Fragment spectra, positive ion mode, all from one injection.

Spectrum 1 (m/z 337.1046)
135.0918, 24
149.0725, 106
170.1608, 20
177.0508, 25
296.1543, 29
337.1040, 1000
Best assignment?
Composition C18H18NaO5+; not identified further. This ion alone may not settle the call. Retention 4.9 min.

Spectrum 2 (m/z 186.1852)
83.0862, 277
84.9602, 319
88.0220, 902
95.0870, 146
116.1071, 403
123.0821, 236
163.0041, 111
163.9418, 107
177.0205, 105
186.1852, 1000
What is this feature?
Best ion formula, uncertain: C11H24NO+. Retention 4.9 min.

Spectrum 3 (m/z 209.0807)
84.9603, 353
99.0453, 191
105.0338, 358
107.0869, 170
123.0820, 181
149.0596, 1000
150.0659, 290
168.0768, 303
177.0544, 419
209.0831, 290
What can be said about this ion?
Likely formula C11H12O4 ([M+H]+, ion C11H13O4+). Retention 4.9 min.

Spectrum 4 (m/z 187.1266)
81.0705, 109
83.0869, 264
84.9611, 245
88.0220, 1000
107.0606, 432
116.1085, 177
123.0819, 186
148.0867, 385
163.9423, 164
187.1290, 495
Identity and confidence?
Best ion formula, uncertain: C9H19N2S+. Retention 4.9 min.

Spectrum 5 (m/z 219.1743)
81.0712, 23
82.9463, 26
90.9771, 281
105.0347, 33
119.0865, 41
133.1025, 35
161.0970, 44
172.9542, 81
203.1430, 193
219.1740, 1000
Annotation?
Best ion formula, uncertain: C15H23O+. Retention 4.9 min.

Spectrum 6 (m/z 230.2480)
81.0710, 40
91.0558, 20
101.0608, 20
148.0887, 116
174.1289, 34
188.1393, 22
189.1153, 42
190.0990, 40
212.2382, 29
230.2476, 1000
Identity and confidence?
Best ion formula, uncertain: C14H32NO+. Retention 5.0 min.

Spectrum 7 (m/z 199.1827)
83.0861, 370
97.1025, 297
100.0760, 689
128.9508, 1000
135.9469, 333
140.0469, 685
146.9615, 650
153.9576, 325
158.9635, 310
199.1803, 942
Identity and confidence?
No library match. Formula: undetermined. Small ions: 83.0861 C6H11+. Retention 5.0 min.

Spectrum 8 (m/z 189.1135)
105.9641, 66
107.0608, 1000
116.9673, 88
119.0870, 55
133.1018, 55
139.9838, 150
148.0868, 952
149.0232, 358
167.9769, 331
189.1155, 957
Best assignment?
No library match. Formula: undetermined. Small ions: 148.0868 C8H10N3+, 107.0608 C6H7N2+. Retention 5.0 min.

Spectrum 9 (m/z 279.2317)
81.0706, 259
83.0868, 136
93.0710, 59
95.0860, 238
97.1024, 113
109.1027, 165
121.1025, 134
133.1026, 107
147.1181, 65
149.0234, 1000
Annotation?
Composition C18H31O2+; not identified further. Retention 5.1 min.

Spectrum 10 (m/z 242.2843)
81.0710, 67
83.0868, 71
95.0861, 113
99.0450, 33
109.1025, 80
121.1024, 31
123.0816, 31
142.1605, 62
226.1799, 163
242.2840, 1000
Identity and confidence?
Best ion formula, uncertain: C16H36N+. Retention 5.1 min.

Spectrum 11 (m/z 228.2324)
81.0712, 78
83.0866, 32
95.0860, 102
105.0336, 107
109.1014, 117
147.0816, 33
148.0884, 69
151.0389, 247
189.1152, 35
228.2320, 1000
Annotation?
Best ion formula, uncertain: C14H30NO+. A better scan would help confirm this. Retention 5.1 min.

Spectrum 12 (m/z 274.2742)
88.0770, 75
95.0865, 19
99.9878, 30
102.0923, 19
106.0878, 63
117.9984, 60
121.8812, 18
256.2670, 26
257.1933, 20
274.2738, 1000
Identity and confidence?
Composition C16H36NO2+; not identified further. Retention 5.1 min.

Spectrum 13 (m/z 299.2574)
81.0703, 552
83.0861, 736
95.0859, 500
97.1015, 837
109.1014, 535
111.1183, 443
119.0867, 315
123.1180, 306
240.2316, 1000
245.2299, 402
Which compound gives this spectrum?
Likely formula C18H34O3 ([M+H]+, ion C18H35O3+). Retention 5.1 min.
Chance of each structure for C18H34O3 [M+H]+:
- 30% FA 18:1+1O, CCCCCCCCC1OC1CCCCCCCC(=O)O
- 5% 10-Oxooctadecanoic acid, CCCCCCCCC(=O)CCCCCCCCC(=O)O
- 4% 12-Oxooctadecanoic acid, CCCCCCC(=O)CCCCCCCCCCC(=O)O
- 61% other
Annotated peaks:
- 81.0703 C6H9+
- 83.0861 C6H11+
- 95.0859 C7H11+
- 97.1015 C7H13+
- 109.1014 C8H13+
- 119.0867 C9H11+
- 123.1180 C9H15+

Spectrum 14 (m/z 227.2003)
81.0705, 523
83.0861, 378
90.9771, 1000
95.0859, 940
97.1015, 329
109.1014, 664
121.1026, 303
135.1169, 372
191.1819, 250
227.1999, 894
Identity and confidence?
Likely formula C14H26O2 ([M+H]+, ion C14H27O2+). Retention 5.1 min.
Annotated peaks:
- 81.0705 C6H9+
- 83.0861 C6H11+
- 95.0859 C7H11+
- 97.1015 C7H13+
- 109.1014 C8H13+
- 227.1999 C14H27O2+ precursor

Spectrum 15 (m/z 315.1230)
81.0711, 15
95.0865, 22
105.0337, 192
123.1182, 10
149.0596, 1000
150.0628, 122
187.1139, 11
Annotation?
Tentatively Diethylene glycol dibenzoate, O=C(OCCOCCOC(=O)c1ccccc1)c1ccccc1 (C18H18O5, [M+H]+). Retention 5.1 min.
Chance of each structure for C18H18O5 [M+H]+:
- 52% Diethylene glycol dibenzoate, O=C(OCCOCCOC(=O)c1ccccc1)c1ccccc1
- 48% other
Annotated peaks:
- 105.0337 C7H5O+
- 149.0596 C9H9O2+

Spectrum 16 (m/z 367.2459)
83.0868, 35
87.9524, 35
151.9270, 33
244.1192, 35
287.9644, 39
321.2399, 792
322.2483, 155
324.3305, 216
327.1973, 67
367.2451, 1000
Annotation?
[M+Na]+ of C19H36O5; probably bempedoic acid, CC(C)(CCCCCC(O)CCCCCC(C)(C)C(=O)O)C(=O)O or a near isomer. Retention 5.1 min.
Chance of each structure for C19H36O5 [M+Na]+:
- 80% bempedoic acid, CC(C)(CCCCCC(O)CCCCCC(C)(C)C(=O)O)C(=O)O
- 20% other
Annotated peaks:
- 83.0868 C6H11+
- 321.2399 C18H34NaO3+ loss of CH2O2
- 367.2451 C19H36NaO5+ precursor

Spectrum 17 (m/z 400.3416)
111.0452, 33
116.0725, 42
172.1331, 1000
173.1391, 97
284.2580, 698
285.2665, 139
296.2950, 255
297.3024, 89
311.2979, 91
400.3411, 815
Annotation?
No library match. Tentative formulas, best first: C23H46NO4+ (76% of fragment height). If C23H46NO4+: assigned ions: 296.2950 C19H38NO+, 284.2580 C17H34NO2+, 172.1331 C9H18NO2+. Retention 5.1 min.

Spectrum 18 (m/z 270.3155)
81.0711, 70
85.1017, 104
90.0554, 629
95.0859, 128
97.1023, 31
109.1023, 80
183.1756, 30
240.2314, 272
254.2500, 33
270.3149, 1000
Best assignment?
Best ion formula, uncertain: C18H40N+. The call may need more than this one scan. Retention 5.2 min.

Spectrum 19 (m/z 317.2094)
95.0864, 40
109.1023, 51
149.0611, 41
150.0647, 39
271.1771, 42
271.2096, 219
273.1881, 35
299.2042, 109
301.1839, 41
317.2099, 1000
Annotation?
Best ion formula, uncertain: C20H29O3+. A better scan would help confirm this. Retention 5.2 min.

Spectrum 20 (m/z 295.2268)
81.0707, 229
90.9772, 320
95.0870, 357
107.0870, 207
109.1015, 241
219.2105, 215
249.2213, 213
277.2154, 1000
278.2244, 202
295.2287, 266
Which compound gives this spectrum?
Composition C18H31O3+; not identified further. Retention 5.2 min.

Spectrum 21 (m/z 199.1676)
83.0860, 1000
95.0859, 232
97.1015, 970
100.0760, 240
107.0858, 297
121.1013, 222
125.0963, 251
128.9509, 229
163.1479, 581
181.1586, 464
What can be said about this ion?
Likely formula C12H22O2 ([M+H]+, ion C12H23O2+). Retention 5.2 min.
Annotated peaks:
- 83.0860 C6H11+
- 95.0859 C7H11+
- 97.1015 C7H13+
- 107.0858 C8H11+ loss of C4H12O2
- 121.1013 C9H13+ loss of C3H10O2
- 125.0963 C8H13O+ loss of C4H10O
- 163.1479 C12H19+ loss of 2 H2O
- 181.1586 C12H21O+ loss of H2O

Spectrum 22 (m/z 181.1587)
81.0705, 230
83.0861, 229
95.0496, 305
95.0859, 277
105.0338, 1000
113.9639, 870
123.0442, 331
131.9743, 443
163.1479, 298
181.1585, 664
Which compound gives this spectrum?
Composition C12H21O+; not identified further. Much of the strong signal is not assigned to this ion. Retention 5.2 min.

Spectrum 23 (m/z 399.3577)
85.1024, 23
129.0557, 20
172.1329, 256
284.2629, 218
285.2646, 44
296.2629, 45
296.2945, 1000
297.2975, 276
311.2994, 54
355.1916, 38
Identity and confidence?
[M+H]+ of C23H46N2O3; probably pendecamaine, CCCCCCCCCCCCCCCC(=O)NCCC[N+](C)(C)CC(=O)[O-] or a near isomer. Class: Carboxylic acids and derivatives. A better scan would help confirm this. Retention 5.2 min.
Chance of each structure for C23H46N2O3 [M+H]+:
- 78% pendecamaine, CCCCCCCCCCCCCCCC(=O)NCCC[N+](C)(C)CC(=O)[O-]
- 22% other
Annotated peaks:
- 172.1329 C9H18NO2+
- 296.2945 C19H38NO+

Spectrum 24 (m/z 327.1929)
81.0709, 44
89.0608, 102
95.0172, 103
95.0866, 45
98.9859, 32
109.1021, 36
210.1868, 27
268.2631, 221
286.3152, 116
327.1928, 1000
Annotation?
Best ion formula, uncertain: C19H28NaO3+. This ion alone may not settle the call. Retention 5.2 min.

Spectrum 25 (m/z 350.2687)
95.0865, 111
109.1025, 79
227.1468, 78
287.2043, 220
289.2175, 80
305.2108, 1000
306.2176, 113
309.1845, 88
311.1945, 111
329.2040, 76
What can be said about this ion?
Best ion formula, uncertain: C21H36NO3+. Retention 5.2 min.
Chance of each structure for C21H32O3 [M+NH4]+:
- 9% oxymetholone, CC12CC(=CO)C(=O)CC1CCC1C2CCC2(C)C1CCC2(C)O
- 4% Alfaxalone, CC(=O)C1CCC2C3CCC4CC(O)CCC4(C)C3C(=O)CC12C
- 87% other
Annotated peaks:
- 95.0865 C7H11+
- 109.1025 C8H13+
- 289.2175 C19H29O2+ loss of C2H7NO
- 305.2108 C19H29O3+ loss of C2H7N

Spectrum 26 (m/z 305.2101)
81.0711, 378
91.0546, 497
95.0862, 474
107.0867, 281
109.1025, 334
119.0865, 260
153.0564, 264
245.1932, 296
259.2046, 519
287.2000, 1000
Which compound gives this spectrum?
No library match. Formula: undetermined. Mass differences fit H2O to 287.2000, CH2O2 to 259.2046. Small ions: 107.0867 C8H11+, 95.0862 C7H11+, 91.0546 C7H7+, 81.0711 C6H9+. Often a marker: 91.0546 (benzyl or tropylium); isomers are possible. Retention 5.2 min.

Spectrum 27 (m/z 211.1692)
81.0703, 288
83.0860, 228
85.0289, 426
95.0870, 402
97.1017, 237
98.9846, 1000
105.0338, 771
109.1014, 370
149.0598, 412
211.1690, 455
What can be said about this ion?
Composition C13H23O2+; not identified further. A better scan would help confirm this. Retention 5.2 min.

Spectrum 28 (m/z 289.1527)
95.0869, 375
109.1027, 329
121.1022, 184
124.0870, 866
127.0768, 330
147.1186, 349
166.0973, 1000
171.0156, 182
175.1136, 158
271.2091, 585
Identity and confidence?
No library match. Formula: undetermined. Small ions: 166.0973 C8H12N3O+, 124.0870 C6H10N3+, 121.1022 C9H13+. Retention 5.2 min.

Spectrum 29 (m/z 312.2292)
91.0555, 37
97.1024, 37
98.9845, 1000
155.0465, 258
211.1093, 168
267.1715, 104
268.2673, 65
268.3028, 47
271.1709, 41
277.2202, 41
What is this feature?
Best ion formula, uncertain: C14H35NO4P+. Class: Organic phosphoric acids and derivatives. Retention 5.2 min.
Chance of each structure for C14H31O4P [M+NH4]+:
- 11% dibutyl hexyl phosphate, CCCCCCOP(=O)(OCCCC)OCCCC
- 4% butyl ethyl octyl phosphate, CCCCCCCCOP(=O)(OCC)OCCCC
- 85% other
Annotated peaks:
- 98.9845 H4O4P+
- 155.0465 C4H12O4P+
- 211.1093 C8H20O4P+
- 267.1715 C12H28O4P+ loss of C2H7N

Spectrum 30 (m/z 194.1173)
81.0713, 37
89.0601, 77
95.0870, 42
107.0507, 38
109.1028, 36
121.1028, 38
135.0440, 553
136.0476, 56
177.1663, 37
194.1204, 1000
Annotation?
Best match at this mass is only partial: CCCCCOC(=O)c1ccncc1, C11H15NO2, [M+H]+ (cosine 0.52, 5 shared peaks). Tentative formulas, best first: C11H16NO2+ (42% of fragment height). Mass differences fit C3H9N to 135.0440. Small ions: 89.0601 C4H9O2+. Retention 5.3 min.

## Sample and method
Sample origin: Homo sapiens
Mass spectrometer: Q Exactive
Study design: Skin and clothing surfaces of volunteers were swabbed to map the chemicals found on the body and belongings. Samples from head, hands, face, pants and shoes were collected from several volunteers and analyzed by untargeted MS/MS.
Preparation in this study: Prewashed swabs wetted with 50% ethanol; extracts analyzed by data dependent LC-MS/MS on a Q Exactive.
Extract: 50% ethanol swab
Material: skin and surface swab
Project: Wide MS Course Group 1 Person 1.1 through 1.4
